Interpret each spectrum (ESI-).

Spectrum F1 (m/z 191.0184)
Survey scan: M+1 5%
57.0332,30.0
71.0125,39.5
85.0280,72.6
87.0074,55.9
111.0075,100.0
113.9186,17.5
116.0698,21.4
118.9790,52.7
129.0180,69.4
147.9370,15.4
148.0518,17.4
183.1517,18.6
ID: Likely formula C6H8O7 ([M-H]-, ion C6H7O7-). RT 286 s. Energy setting: 35.

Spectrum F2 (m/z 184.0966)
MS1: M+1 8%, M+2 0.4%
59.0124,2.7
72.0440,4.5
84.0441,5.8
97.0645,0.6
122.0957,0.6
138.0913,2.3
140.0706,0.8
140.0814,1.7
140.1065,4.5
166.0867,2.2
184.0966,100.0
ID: Mass differences fit H2O to 166.0867, CO2 to 140.1065, CH2O2 to 138.0913. RT 286 s. Energy setting: 35.

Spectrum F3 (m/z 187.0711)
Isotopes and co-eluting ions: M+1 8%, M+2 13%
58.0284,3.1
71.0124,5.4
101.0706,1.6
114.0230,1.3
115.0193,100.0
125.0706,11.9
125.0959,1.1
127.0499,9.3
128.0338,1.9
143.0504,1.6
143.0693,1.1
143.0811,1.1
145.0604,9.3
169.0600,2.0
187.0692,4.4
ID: The ion is C7H11N2O4-. A better scan would help confirm this. RT 289 s. Energy setting: 35.

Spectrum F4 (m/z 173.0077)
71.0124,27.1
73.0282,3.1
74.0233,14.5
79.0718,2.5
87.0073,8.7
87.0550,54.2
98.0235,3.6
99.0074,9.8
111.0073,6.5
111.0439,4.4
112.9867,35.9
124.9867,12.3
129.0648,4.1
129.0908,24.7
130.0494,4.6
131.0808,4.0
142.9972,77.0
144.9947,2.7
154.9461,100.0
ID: The ion is C6H5O6-. A better scan would help confirm this. Much of the strong signal is not assigned to this ion. The spectrum may be mixed. RT 292 s. Energy setting: 35.

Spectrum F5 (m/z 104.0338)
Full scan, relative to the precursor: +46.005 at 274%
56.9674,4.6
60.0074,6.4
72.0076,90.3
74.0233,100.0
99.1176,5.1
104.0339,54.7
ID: Mass differences fit CH2O to 74.0233, CH4O to 72.0076. RT 295 s. Energy setting: 35.

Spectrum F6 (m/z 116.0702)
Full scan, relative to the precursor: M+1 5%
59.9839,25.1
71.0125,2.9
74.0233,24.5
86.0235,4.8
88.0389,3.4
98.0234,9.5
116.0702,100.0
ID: Mass differences fit C2H4 to 88.0389, C3H6 to 74.0233, C2H7N to 71.0125. RT 295 s. Energy setting: 35.

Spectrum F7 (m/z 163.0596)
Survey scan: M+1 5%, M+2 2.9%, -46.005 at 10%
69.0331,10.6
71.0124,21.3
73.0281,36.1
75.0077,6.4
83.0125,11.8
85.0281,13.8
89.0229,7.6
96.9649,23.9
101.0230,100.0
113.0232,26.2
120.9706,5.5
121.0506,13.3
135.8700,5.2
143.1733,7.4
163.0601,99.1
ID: The ion is C6H11O5-. A better scan would help confirm this. RT 298 s. Energy setting: 35.

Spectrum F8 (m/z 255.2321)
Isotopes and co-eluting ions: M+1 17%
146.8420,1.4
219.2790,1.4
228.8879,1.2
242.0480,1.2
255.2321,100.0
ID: The ion is C16H31O2-. RT 301 s. Energy setting: 35.

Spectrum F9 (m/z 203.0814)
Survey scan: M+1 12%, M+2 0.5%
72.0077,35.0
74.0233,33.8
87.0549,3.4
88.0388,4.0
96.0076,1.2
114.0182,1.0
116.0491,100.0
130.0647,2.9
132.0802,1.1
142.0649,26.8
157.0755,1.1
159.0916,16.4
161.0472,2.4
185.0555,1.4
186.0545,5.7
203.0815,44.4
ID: Best ion formula, uncertain: C11H11N2O2-. This spectrum alone may not be enough to confirm it. RT 304 s. Energy setting: 35.

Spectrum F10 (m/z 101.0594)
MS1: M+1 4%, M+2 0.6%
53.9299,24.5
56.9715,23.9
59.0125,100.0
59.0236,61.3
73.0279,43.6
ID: Mass differences fit C2H4 to 73.0279, C3H6 to 59.0125. RT 307 s. Energy setting: 35.

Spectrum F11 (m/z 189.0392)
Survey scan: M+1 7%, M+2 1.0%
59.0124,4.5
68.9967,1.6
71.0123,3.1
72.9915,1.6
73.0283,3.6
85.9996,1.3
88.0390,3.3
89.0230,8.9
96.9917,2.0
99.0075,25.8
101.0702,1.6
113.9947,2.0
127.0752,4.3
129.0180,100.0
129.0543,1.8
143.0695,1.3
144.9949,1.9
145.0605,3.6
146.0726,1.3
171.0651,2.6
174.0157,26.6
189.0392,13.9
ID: Best ion formula, uncertain: C7H9O6-. A better scan would help confirm this. RT 307 s. Energy setting: 35.

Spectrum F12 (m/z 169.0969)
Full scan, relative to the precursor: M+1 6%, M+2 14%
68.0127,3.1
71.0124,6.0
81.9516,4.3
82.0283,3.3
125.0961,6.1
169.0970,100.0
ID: Best ion formula, uncertain: C8H13N2O2-. This spectrum alone may not be enough to confirm it. RT 311 s. Energy setting: 35.

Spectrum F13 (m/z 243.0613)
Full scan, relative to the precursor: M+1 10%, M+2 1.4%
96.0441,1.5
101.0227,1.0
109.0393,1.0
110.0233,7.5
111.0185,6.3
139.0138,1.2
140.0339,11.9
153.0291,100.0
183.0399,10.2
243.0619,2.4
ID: The ion is C9H11N2O6-. RT 320 s. Energy setting: 35.

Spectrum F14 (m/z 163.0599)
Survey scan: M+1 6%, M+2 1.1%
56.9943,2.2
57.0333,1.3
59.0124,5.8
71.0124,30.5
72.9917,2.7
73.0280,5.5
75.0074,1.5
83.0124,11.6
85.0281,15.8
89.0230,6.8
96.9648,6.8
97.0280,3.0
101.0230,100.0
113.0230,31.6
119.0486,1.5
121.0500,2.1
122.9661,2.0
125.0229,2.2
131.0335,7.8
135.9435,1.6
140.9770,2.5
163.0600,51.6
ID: The ion is C6H11O5-. RT 324 s. Energy setting: 35.

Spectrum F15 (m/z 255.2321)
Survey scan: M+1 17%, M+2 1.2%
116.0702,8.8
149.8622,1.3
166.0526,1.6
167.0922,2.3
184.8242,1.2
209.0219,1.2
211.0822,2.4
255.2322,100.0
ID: The ion is C16H31O2-. RT 327 s. Energy setting: 35.

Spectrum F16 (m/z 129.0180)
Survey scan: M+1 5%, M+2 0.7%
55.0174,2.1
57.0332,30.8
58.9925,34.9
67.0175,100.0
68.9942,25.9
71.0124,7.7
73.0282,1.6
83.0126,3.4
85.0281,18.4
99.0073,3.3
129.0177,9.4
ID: Best ion formula, uncertain: C5H5O4-. May be an in-source fragment. RT 333 s. Energy setting: 35.

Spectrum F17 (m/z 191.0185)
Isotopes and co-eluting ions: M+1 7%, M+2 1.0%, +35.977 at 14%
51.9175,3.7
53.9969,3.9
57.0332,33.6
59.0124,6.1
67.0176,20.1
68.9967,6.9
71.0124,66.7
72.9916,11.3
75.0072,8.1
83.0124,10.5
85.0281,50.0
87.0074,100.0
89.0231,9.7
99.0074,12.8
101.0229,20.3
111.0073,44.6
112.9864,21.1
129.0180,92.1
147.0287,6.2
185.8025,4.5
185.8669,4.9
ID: The ion is C6H7O7-. RT 334 s. Energy setting: 35.

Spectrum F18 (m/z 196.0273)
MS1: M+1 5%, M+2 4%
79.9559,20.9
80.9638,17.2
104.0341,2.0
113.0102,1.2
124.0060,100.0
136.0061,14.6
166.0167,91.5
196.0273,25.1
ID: Ranked ion formulas (unconfirmed): C7H7N3O2P- (68% of fragment height). Mass differences fit CH2O to 166.0167, C2H4O2 to 136.0061. RT 337 s. Energy setting: 35.

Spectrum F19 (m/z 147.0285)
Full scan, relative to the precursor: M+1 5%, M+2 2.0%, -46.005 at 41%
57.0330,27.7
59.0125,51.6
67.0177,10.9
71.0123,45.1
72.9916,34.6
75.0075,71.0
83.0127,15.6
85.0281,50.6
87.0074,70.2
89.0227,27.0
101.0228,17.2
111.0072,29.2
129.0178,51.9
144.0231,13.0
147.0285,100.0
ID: The ion is C5H7O5-. RT 341 s. Energy setting: 35.

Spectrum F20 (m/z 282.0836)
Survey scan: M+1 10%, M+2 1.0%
126.0296,2.0
133.0143,7.8 "C4H5O5- (loss of C6H7N5)"
150.0407,100.0 "C4H8NO5- (loss of C6H4N4)"
282.0839,5.0 "C10H12N5O5- (precursor)"
ID: [M-H]- of C10H13N5O5; probably Guanosine, Nc1nc2c(ncn2C2OC(CO)C(O)C2O)c(=O)[nH]1 or a near isomer. Estimated probability 0.77. RT 344 s. Energy setting: 35.
Ranked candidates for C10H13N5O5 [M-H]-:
Guanosine, Nc1nc2c(ncn2C2OC(CO)C(O)C2O)c(=O)[nH]1: 26%
Nc1nc2c(ncn2C2(O)COC(CO)C2O)c(=O)[nH]1: 4%
other: 70%

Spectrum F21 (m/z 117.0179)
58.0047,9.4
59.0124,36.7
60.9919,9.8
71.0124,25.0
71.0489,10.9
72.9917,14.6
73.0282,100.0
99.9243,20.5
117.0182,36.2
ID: Mass differences fit CO2 to 73.0282. The spectrum may be mixed. RT 347 s. Energy setting: 35.

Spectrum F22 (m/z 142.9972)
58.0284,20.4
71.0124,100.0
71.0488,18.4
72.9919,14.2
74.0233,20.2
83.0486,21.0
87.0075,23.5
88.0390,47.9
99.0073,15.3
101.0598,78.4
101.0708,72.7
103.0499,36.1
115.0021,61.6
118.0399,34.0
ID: Mass differences fit CO to 115.0021. The spectrum may be mixed. RT 348 s. Energy setting: 35.

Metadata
Organism or sample type: Mus musculus
Instrument: Thermo Q Exactive Orbitrap
Method: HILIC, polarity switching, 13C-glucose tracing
Material: placenta
Genotype: wild type
This injection: chromatography: HILIC; SeQuant ZIC-HILIC (150 x 2.1mm,5um)
Project: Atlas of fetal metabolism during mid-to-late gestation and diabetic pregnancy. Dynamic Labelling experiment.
